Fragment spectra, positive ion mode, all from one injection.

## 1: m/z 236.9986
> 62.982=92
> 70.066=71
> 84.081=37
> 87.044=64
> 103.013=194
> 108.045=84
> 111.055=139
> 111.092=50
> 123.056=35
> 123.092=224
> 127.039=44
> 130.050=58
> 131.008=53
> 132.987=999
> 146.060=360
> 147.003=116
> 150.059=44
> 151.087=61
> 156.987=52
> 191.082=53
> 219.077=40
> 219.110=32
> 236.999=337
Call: Reads as inorganic or metal-containing ion. A better scan would help confirm this. RT 0.8 min.

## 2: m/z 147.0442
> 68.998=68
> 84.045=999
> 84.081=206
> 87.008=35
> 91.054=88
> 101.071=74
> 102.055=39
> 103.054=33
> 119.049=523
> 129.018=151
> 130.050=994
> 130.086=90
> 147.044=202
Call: Mass differences fit CO to 119.049. Small ions: 91.054 C7H7+, 84.081 C5H10N+, 84.045 C4H6NO+. Commonly read as 84.081 (lysine or pipecolate immonium), 84.045 (glutamate or glutamine fragment), though other structures fit. No formula scored well. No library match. RT 0.9 min.

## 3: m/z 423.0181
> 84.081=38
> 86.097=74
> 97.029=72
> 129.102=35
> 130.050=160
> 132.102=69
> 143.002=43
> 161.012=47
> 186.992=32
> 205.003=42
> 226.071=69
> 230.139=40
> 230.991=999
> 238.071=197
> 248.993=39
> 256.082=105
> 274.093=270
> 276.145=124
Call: Small ions: 132.102 C6H14NO2+, 130.050 C5H8NO3+, 97.029 C5H5O2+, 86.097 C5H12N+. No formula scored well. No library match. RT 0.9 min.

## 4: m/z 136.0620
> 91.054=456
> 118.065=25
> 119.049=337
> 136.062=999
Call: Ion formula C5H6N5+; adduct and structure open. RT 0.9 min.

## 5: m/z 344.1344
> 69.034=47 <C4H5O+>
> 70.066=52 <C4H8N+>
> 84.081=46 <C5H10N+>
> 85.029=35
> 86.097=31
> 97.029=108 <C5H5O2+>
> 107.049=89 <C7H7O+>
> 112.039=32
> 119.049=70 <C8H7O+>
> 123.044=112 <C7H7O2+>
> 127.039=96 <C6H7O3+>
> 136.076=263 <C8H10NO+>
> 143.058=42
> 144.066=68 <C6H10NO3+>
> 147.044=86 <C9H7O2+>
> 148.076=296 <C9H10NO+>
> 160.075=31
> 161.069=43
> 165.055=294 <C9H9O3+>
> 182.081=298 <C9H12NO3+>
> 194.081=203 <C10H12NO3+>
> 214.087=49 <C13H12NO2+>
> 215.017=349
> 260.092=65 <C14H14NO4+>
> 262.108=59 <C14H16NO4+>
> 280.118=460 <C14H18NO5+>
> 298.128=64 <C14H20NO6+>
> 308.113=645 <C15H18NO6+>
> 326.124=999 <C15H20NO7+>
> 344.136=51 <C15H22NO8+ (precursor)>
Call: [M+H]+ of C15H21NO8; probably N-Fructosyl tyrosine, O=C(O)C(Cc1ccc(O)cc1)NCC1(O)OC(CO)C(O)C1O or a near isomer. RT 0.9 min.
Ranked candidates for C15H21NO8 [M+H]+: N-Fructosyl tyrosine, O=C(O)C(Cc1ccc(O)cc1)NCC1(O)OC(CO)C(O)C1O, p=0.27 | N-(1-deoxy-fructopyranos-1-yl)-tyrosine betaine, O=C(O)C(Cc1ccc(O)cc1)NCC1(O)OCC(O)C(O)C1O, p=0.15 | O=C(O)C(Cc1ccc(O)cc1)NCC(=O)C(O)C(O)C(O)CO, p=0.03 | not listed, p=0.55

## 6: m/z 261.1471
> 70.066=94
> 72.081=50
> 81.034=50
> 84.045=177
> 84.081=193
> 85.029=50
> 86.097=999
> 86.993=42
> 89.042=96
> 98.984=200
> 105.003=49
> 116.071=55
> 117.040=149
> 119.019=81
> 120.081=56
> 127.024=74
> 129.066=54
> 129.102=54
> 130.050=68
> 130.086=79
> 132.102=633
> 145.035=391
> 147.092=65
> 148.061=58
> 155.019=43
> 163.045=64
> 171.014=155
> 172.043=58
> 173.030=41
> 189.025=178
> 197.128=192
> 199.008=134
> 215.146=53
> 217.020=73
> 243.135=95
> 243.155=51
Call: Small ions: 86.097 C5H12N+, 84.081 C5H10N+, 84.045 C4H6NO+, 70.066 C4H8N+. Commonly read as 86.097 (leucine or isoleucine immonium), 84.081 (lysine or pipecolate immonium), 84.045 (glutamate or glutamine fragment), though other structures fit. No formula scored well. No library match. RT 1.0 min.

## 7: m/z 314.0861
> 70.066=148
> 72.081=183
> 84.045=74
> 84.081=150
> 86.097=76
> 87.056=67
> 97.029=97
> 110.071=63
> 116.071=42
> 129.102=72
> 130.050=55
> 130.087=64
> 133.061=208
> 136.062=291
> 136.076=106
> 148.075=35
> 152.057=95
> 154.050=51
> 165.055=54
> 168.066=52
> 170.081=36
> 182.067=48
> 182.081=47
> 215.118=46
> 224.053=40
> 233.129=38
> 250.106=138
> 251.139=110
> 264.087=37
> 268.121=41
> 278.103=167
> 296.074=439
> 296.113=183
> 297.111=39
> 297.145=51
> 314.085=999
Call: Small ions: 170.081 C8H12NO3+, 168.066 C8H10NO3+, 154.050 C7H8NO3+, 136.076 C8H10NO+, 136.062 C5H6N5+, 130.087 C6H12NO2+, 130.050 C5H8NO3+, 116.071 C5H10NO2+, 110.071 C5H8N3+, 97.029 C5H5O2+, 87.056 C3H7N2O+, 86.097 C5H12N+, 84.081 C5H10N+, 84.045 C4H6NO+, 72.081 C4H10N+, 70.066 C4H8N+. Commonly read as 136.076 (tyrosine immonium), 136.062 (protonated adenine), 86.097 (leucine or isoleucine immonium), though other structures fit. No formula scored well. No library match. RT 1.0 min.

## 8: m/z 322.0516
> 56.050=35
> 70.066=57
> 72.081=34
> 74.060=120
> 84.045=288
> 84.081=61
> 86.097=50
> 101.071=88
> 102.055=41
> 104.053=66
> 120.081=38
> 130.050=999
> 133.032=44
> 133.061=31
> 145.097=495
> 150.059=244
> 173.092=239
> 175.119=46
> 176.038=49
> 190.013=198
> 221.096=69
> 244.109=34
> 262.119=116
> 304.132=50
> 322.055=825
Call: Small ions: 130.050 C5H8NO3+, 101.071 C4H9N2O+, 86.097 C5H12N+, 84.081 C5H10N+, 84.045 C4H6NO+, 74.060 C3H8NO+, 70.066 C4H8N+. Commonly read as 84.045 (glutamate or glutamine fragment), though other structures fit. No formula scored well. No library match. RT 1.0 min.

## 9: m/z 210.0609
> 84.081=37
> 86.097=192
> 87.044=62 <C4H7O2+>
> 94.065=78
> 95.069=99
> 96.081=46
> 106.026=35
> 109.076=83
> 111.008=52 <C5H3O3+>
> 119.069=37
> 121.065=443
> 124.039=38
> 124.076=80
> 129.018=999 <C5H5O4+>
> 132.102=126
> 137.079=47
> 139.003=254
> 146.060=50
> 147.029=443 <C5H7O5+>
> 147.064=94
> 147.092=59
> 150.055=49
> 157.013=379 <C6H5O5+>
> 163.123=62
> 164.071=130
> 164.119=69
> 166.048=69
> 175.024=147 <C6H7O6+>
> 175.059=65
> 175.123=91
> 192.066=60
> 192.102=38
> 192.150=37
> 193.071=89
> 193.096=52
> 193.134=353
Call: [M+NH4]+ of C6H8O7; best candidate, uncertain: Citric acid, O=C(O)CC(O)(CC(=O)O)C(=O)O. RT 1.0 min.
Ranked candidates for C6H8O7 [M+NH4]+: Citric acid, O=C(O)CC(O)(CC(=O)O)C(=O)O, p=0.58 | not listed, p=0.42

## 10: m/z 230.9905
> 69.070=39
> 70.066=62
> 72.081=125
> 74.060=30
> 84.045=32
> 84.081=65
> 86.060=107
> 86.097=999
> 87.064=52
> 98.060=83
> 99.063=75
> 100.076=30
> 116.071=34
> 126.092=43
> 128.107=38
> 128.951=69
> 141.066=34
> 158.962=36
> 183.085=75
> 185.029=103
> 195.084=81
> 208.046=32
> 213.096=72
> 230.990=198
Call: No formula scored well. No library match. RT 1.0 min.

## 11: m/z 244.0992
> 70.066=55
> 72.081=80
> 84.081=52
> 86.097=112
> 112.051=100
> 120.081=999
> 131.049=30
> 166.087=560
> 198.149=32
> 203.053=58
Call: Small ions: 120.081 C8H10N+, 86.097 C5H12N+, 84.081 C5H10N+, 72.081 C4H10N+, 70.066 C4H8N+. Commonly read as 120.081 (phenylalanine immonium), though other structures fit. No formula scored well. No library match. RT 1.1 min.

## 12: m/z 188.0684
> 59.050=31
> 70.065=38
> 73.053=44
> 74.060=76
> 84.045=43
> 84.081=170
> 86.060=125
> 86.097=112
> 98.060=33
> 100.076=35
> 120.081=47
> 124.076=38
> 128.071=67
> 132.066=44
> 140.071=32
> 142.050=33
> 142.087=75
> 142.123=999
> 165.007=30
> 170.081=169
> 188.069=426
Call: Ion formula probably C9H11NNaO2+. This ion alone may not settle the call. Some main peaks are unassigned, so the spectrum may be mixed. RT 1.1 min.

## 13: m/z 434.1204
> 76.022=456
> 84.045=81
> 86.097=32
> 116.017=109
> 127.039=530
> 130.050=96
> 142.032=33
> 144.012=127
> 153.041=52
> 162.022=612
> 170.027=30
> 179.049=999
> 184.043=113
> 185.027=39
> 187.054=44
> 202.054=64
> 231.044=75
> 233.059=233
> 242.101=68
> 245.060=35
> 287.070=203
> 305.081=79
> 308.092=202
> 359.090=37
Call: Small ions: 130.050 C5H8NO3+, 127.039 C6H7O3+, 84.045 C4H6NO+. No formula scored well. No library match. RT 1.2 min.

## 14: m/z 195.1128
> 70.066=503 <C4H8N+>
> 87.044=35 <C4H7O2+>
> 89.060=41
> 96.081=21 <C6H10N+>
> 109.076=69 <C6H9N2+>
> 112.087=398
> 124.076=32 <C7H10NO+>
> 138.066=42
> 152.071=22 <C8H10NO2+>
> 177.102=88 <C10H13N2O+>
> 195.113=999 <C10H15N2O2+ (precursor)>
Call: Ion C10H15N2O2+, likely [M+H]+ of C10H14N2O2; structure open. RT 1.2 min.
Ranked candidates for C10H14N2O2 [M+H]+: O=C1C2CCCN2C(=O)C2CCCN12, p=0.15 | not listed, p=0.85

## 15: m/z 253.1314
> 60.045=132 <C2H6NO+>
> 68.050=30 <C4H6N+>
> 70.066=293 <C4H8N+>
> 72.081=76 <C4H10N+>
> 80.050=32 <C5H6N+>
> 84.081=24 <C5H10N+>
> 86.097=19 <C5H12N+>
> 105.045=22 <C6H5N2+>
> 108.044=37 <C6H6NO+>
> 112.087=58 <C5H10N3+>
> 114.103=27 <C5H12N3+>
> 120.081=250 <C8H10N+>
> 122.097=216 <C8H12N+>
> 129.102=16
> 132.081=43 <C9H10N+>
> 145.076=20 <C9H9N2+>
> 147.092=69 <C9H11N2+>
> 149.107=23 <C9H13N2+>
> 150.092=65 <C9H12NO+>
> 164.118=75 <C9H14N3+>
> 165.044=21
> 165.102=180 <C9H13N2O+>
> 166.086=466 <C9H12NO2+>
> 181.145=108 <C9H17N4+>
> 190.098=36 <C10H12N3O+>
> 191.082=70 <C10H11N2O2+>
> 192.114=31 <C10H14N3O+>
> 193.097=63 <C10H13N2O2+>
> 194.081=43 <C10H12NO3+>
> 207.112=67
> 208.109=72 <C10H14N3O2+>
> 218.137=15
> 225.135=91 <C10H17N4O2+>
> 235.111=28
> 236.103=167 <C11H14N3O3+>
> 253.130=999 <C11H17N4O3+ (precursor)>
Call: Ion C11H17N4O3+, likely [M+H]+ of C11H16N4O3; structure open. RT 1.2 min.

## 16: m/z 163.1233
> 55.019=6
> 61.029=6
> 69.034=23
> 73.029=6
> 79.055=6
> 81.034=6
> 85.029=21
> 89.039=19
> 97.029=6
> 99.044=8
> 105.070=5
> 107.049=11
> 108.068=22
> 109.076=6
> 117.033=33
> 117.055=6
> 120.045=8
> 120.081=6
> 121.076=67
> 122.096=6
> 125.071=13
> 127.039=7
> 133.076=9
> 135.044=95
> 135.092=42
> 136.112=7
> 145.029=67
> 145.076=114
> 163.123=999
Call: Ion formula C10H15N2+; adduct and structure open. This ion alone may not settle the call. RT 1.2 min.

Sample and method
Acquired on: Q Exactive
Study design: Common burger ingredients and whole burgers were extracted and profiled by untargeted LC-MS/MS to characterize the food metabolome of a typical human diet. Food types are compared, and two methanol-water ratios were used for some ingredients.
This injection: extract: methanol-water 1:1; method: reverse phase C18, positive ESI, Q Exactive; material: Fries
Dataset: Burger ingredients common human diet
Accession: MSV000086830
